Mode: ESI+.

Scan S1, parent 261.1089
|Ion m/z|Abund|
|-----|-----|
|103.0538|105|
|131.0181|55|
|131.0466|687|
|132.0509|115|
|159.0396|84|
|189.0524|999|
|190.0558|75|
[M+H]+ of C15H16O4; a weak lead is Isomeranzin, COc1ccc2ccc(=O)oc2c1CC(=O)C(C)C or something close to it. Likely class: Coumarins and derivatives. RT = 6.7 min.
Assigned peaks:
  189.0524 C11H9O3+ (C4H8O lost)
  131.0466 C9H7O+ (C6H10O3 lost)
  103.0538 C8H7+ (C7H10O4 lost)
Candidates, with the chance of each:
  0.13 Meranzin, COc1ccc2ccc(=O)oc2c1CC(O)C(C)(C)O as [M+H-H2O]+
  0.09 Isomeranzin, COc1ccc2ccc(=O)oc2c1CC(=O)C(C)C as [M+H]+
  0.08 Meranzin, COc1ccc2ccc(=O)oc2c1CC1OC1(C)C as [M+H]+
  0.70 something else

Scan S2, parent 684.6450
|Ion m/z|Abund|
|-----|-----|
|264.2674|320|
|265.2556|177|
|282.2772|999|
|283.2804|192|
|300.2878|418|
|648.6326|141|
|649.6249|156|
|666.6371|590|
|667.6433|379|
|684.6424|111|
A weak lead: Cer 42:0;O4, C42H85NO5, [M+H]+. RT = 11.5 min.
Assigned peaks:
  684.6424 precursor
  666.6371 C42H84NO4+ (H2O lost)
  648.6326 C42H82NO3+ (2 H2O lost)
  300.2878 C18H38NO2+
  282.2772 C18H36NO+
  264.2674 C18H34N+

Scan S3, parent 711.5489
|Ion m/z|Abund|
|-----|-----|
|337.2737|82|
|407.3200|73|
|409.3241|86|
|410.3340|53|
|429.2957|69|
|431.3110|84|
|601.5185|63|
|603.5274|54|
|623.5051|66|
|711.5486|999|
Tentative composition C43H76NaO6+. This scan alone may not settle the call. RT = 11.2 min.
Assigned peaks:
  711.5486 precursor
  409.3241 C23H46NaO4+

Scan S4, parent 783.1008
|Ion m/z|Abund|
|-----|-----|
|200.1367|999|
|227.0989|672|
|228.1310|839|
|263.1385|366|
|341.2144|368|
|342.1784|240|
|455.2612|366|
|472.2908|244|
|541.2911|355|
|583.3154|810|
No confident match or formula. RT = 5.4 min

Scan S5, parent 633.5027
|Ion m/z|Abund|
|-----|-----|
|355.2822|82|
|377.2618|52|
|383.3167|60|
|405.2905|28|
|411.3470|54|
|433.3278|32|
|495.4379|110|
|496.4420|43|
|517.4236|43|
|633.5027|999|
C37H70NaO6+; most likely C37H70O6 as [M+Na]+. No structure assigned. Likely class: Glycerolipids. RT = 10.4 min.
Assigned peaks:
  633.5027 precursor
  517.4236 C31H58NaO4+ (C6H12O2 lost)
  433.3278 C25H46NaO4+
  383.3167 C23H43O4+
  377.2618 C21H38NaO4+

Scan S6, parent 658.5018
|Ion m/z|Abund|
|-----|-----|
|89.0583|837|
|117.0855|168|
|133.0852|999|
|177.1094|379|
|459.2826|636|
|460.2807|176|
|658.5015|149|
C33H72NO11+; most likely C33H68O11 as [M+NH4]+. No structure assigned. Likely class: Organooxygen compounds. RT = 8.1 min.
Assigned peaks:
  658.5015 precursor
  459.2826 C20H43O11+ (C13H29N lost)
  177.1094 C8H17O4+
  133.0852 C6H13O3+
  89.0583 C4H9O2+
Candidates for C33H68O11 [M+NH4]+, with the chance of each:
  0.23 C13-Alcohol-10-ethoxylate, CCCCCCCCCCCCCOCCOCCOCCOCCOCCOCCOCCOCCOCCOCCO
  0.20 CCCCCCCCCCCC(C)OCCOCCOCCOCCOCCOCCOCCOCCOCCOCCO
  0.05 CC(C)CCCCCCCCCCOCCOCCOCCOCCOCCOCCOCCOCCOCCOCCO
  0.52 something else

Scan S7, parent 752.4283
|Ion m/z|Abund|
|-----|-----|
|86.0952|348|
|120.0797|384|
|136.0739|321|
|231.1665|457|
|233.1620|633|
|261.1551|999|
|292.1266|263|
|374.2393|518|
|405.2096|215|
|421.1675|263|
By mass alone: 86.0952 C5H12N+. RT = 5.3 min

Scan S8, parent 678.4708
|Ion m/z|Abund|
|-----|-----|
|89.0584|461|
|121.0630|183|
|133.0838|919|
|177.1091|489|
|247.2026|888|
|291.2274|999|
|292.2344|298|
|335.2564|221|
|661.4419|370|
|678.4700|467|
[M+NH4]+ of C35H64O11; a weak lead is CCCCCCCCCc1ccc(OCCOCCOCCOCCOCCOCCOCCOCCOCCOCCO)cc1 or something close to it. RT = 7.6 min.
Assigned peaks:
  678.4700 precursor
  661.4419 C35H65O11+ (NH3 lost)
  335.2564 C21H35O3+
  291.2274 C19H31O2+
  247.2026 C17H27O+
  133.0838 C6H13O3+
  121.0630 C8H9O+
  89.0584 C4H9O2+
Candidates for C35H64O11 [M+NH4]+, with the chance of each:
  0.27 CCCCCCCCCc1ccc(OCCOCCOCCOCCOCCOCCOCCOCCOCCOCCO)cc1
  0.16 CCCCCCC(C)(C)c1ccc(OCCOCCOCCOCCOCCOCCOCCOCCOCCOCCO)cc1
  0.04 CC(C)CC(C)CC(C)c1ccc(OCCOCCOCCOCCOCCOCCOCCOCCOCCOCCO)cc1
  0.53 something else

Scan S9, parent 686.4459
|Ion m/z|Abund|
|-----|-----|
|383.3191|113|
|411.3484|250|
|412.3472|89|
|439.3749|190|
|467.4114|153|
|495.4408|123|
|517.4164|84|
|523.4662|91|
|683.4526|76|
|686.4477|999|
Tentative formulas, best first: C36H64NO11+ 0.20. RT = 11.9 min

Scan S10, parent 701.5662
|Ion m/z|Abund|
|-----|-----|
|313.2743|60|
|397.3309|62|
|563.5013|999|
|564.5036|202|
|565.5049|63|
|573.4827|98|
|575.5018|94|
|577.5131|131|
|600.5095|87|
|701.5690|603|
Tentative formulas, best first: C39H77N2O8+ 0.12. RT = 10.6 min

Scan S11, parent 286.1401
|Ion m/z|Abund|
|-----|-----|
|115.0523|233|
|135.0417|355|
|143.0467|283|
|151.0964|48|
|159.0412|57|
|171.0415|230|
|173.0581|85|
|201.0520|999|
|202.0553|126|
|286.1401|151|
Tentative composition C17H20NO3+. Likely class: Benzodioxoles. This scan alone may not settle the call. RT = 6.0 min.
Assigned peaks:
  286.1401 precursor
  201.0520 C12H9O3+ (C5H11N lost)
  173.0581 C11H9O2+ (C6H11NO lost)
  171.0415 C11H7O2+ (C6H13NO lost)
  143.0467 C10H7O+ (C7H13NO2 lost)
  135.0417 C8H7O2+ (C9H13NO lost)
  115.0523 C9H7+ (C8H13NO3 lost)

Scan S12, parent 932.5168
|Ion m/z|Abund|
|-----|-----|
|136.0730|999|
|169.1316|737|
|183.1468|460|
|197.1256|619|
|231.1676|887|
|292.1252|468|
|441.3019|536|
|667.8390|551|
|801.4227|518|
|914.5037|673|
Mass differences fit H2O to 914.5037. RT = 5.5 min

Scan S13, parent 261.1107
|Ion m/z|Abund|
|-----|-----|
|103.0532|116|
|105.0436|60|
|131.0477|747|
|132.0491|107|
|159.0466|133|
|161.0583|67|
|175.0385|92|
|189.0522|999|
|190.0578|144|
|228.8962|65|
[M+H]+ of C15H16O4; a weak lead is Isomeranzin, COc1ccc2ccc(=O)oc2c1CC(=O)C(C)C or something close to it. Likely class: Coumarins and derivatives. RT = 10.0 min.
Assigned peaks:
  189.0522 C11H9O3+ (C4H8O lost)
  175.0385 C10H7O3+ (C5H10O lost)
  161.0583 C10H9O2+ (C5H8O2 lost)
  131.0477 C9H7O+ (C6H10O3 lost)
  103.0532 C8H7+ (C7H10O4 lost)
Candidates, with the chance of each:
  0.13 Meranzin, COc1ccc2ccc(=O)oc2c1CC(O)C(C)(C)O as [M+H-H2O]+
  0.09 Isomeranzin, COc1ccc2ccc(=O)oc2c1CC(=O)C(C)C as [M+H]+
  0.08 Meranzin, COc1ccc2ccc(=O)oc2c1CC1OC1(C)C as [M+H]+
  0.70 something else

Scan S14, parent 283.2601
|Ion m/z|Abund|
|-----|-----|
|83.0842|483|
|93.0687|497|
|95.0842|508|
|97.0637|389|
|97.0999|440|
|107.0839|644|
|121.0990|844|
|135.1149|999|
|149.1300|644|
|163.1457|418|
C18H35O2+; most likely C18H34O2 as [M+H]+. No structure assigned. This scan alone may not settle the call. RT = 7.7 min.
Assigned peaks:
  149.1300 C11H17+ (C7H18O2 lost)
  135.1149 C10H15+ (C8H20O2 lost)
  121.0990 C9H13+ (C9H22O2 lost)
  107.0839 C8H11+ (C10H24O2 lost)
  97.0999 C7H13+ (C11H22O2 lost)
  97.0637 C6H9O+ (C12H26O lost)
  95.0842 C7H11+ (C11H24O2 lost)
  93.0687 C7H9+ (C11H26O2 lost)
  83.0842 C6H11+

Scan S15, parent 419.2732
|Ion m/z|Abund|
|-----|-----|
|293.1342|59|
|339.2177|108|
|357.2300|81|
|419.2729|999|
C23H40NaO5+; most likely C23H40O5 as [M+Na]+. No structure assigned. This ion alone may not settle the call. RT = 7.7 min.
Assigned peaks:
  419.2729 precursor
  339.2177 C19H31O5+ (C4H9Na lost)
  293.1342 C14H22NaO5+ (C9H18 lost)

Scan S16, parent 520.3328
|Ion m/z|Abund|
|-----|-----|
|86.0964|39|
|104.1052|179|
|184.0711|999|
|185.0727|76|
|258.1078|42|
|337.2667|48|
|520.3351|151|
A weak lead: LPC 18:2, C26H50NO7P, [M+H]+. RT = 6.8 min.
Assigned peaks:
  520.3351 precursor
  258.1078 C8H21NO6P+
  184.0711 C5H15NO4P+
  104.1052 C5H14NO+

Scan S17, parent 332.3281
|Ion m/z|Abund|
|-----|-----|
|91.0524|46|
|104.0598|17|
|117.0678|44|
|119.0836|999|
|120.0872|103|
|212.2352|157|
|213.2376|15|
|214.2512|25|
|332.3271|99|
[M]+ of C23H42N; probably dodecyl-[(4-ethylphenyl)methyl]-dimethylazanium, CCCCCCCCCCCC[N+](C)(C)Cc1ccc(CC)cc1 or a near isomer. Likely class: Benzene and substituted derivatives. RT = 7.4 min.
Assigned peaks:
  332.3271 precursor
  212.2352 C14H30N+ (C9H12 lost)
  119.0836 C9H11+
  117.0678 C9H9+
  91.0524 C7H7+
Candidates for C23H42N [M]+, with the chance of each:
  0.72 dodecyl-[(4-ethylphenyl)methyl]-dimethylazanium, CCCCCCCCCCCC[N+](C)(C)Cc1ccc(CC)cc1
  0.28 something else

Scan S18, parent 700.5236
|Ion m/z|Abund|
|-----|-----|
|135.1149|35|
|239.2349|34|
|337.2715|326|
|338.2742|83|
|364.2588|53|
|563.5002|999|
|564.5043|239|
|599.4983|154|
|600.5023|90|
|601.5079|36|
Tentative composition C39H75NO7P+. This scan alone may not settle the call. RT = 10.0 min.
Assigned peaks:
  599.4983 C39H67O4+ (H8NO3P lost)
  563.5002 C36H67O4+ (C3H8NO3P lost)
  337.2715 C21H37O3+

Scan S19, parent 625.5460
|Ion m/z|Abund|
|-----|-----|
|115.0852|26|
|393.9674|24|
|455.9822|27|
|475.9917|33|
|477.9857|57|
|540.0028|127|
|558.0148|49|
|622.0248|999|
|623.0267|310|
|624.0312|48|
The ion is C37H73N2O5+. This scan alone may not settle the call. Much of the strong signal is not assigned to this ion. RT = 9.6 min

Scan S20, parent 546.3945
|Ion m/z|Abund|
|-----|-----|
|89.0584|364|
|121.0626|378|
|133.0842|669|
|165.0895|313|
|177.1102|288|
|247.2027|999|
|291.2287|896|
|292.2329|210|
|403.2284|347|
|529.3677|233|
[M+NH4]+ of C29H52O8; a weak lead is CCCCCCCCCc1ccc(OCCOCCOCCOCCOCCOCCOCCO)cc1 or something close to it. RT = 7.7 min.
Assigned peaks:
  529.3677 C29H53O8+ (NH3 lost)
  403.2284 C20H35O8+ (C9H21N lost)
  291.2287 C19H31O2+
  247.2027 C17H27O+
  165.0895 C10H13O2+
  121.0626 C8H9O+
Candidates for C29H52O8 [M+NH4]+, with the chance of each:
  0.21 CCCCCCCCCc1ccc(OCCOCCOCCOCCOCCOCCOCCO)cc1
  0.17 CCCCCCC(C)(C)c1ccc(OCCOCCOCCOCCOCCOCCOCCO)cc1
  0.62 something else

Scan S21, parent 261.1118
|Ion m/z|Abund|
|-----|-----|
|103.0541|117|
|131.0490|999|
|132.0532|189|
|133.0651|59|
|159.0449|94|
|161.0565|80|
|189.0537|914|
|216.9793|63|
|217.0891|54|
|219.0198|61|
[M+H]+ of C15H16O4; a weak lead is Isomeranzin, COc1ccc2ccc(=O)oc2c1CC(=O)C(C)C or something close to it. Likely class: Coumarins and derivatives. RT = 13.9 min.
Assigned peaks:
  189.0537 C11H9O3+ (C4H8O lost)
  159.0449 C10H7O2+ (C5H10O2 lost)
  133.0651 C9H9O+ (C6H8O3 lost)
  131.0490 C9H7O+ (C6H10O3 lost)
  103.0541 C8H7+ (C7H10O4 lost)
Candidates, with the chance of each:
  0.13 Meranzin, COc1ccc2ccc(=O)oc2c1CC(O)C(C)(C)O as [M+H-H2O]+
  0.09 Isomeranzin, COc1ccc2ccc(=O)oc2c1CC(=O)C(C)C as [M+H]+
  0.08 Meranzin, COc1ccc2ccc(=O)oc2c1CC1OC1(C)C as [M+H]+
  0.70 something else

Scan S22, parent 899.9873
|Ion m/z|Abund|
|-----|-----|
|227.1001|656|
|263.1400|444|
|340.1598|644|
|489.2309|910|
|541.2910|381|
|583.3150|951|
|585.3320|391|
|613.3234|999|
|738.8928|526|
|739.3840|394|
Unassigned. RT = 5.5 min

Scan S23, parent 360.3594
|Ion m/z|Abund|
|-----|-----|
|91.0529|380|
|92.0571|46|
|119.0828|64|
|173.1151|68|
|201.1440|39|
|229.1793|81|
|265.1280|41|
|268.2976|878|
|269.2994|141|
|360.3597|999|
C25H46N+; most likely C25H46N as [M]+. No structure assigned. This scan alone may not settle the call. RT = 8.3 min.
Assigned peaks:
  360.3597 precursor
  268.2976 C18H38N+ (C7H8 lost)
  91.0529 C7H7+
Candidates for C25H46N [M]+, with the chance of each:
  0.43 (4-ethylphenyl)methyl-dimethyl-tetradecylazanium, CCCCCCCCCCCCCC[N+](C)(C)Cc1ccc(CC)cc1
  0.57 something else

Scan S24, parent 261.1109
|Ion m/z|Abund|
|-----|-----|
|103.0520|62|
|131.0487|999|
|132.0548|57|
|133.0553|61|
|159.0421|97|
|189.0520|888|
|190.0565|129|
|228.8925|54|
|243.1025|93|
[M+H]+ of C15H16O4; a weak lead is Isomeranzin, COc1ccc2ccc(=O)oc2c1CC(=O)C(C)C or something close to it. Likely class: Coumarins and derivatives. RT = 10.5 min.
Assigned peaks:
  243.1025 C15H15O3+ (H2O lost)
  189.0520 C11H9O3+ (C4H8O lost)
  159.0421 C10H7O2+ (C5H10O2 lost)
  131.0487 C9H7O+ (C6H10O3 lost)
  103.0520 C8H7+ (C7H10O4 lost)
Candidates, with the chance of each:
  0.13 Meranzin, COc1ccc2ccc(=O)oc2c1CC(O)C(C)(C)O as [M+H-H2O]+
  0.09 Isomeranzin, COc1ccc2ccc(=O)oc2c1CC(=O)C(C)C as [M+H]+
  0.08 Meranzin, COc1ccc2ccc(=O)oc2c1CC1OC1(C)C as [M+H]+
  0.70 something else

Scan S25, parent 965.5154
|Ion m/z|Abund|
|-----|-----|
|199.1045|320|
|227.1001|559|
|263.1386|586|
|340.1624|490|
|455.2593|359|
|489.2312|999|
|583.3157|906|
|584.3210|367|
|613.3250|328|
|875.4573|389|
Not annotated. RT = 5.6 min

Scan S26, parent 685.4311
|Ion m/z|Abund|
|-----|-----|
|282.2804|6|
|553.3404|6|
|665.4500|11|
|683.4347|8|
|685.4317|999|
Tentative composition C42H63NaO4P+. This ion alone may not settle the call. RT = 11.8 min

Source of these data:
Source given for the study: food metagenome
Acquired on: maXis
Sample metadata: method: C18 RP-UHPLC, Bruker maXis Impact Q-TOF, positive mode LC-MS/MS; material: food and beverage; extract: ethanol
Study: Global Foodomics dataset 3500
Keywords: food
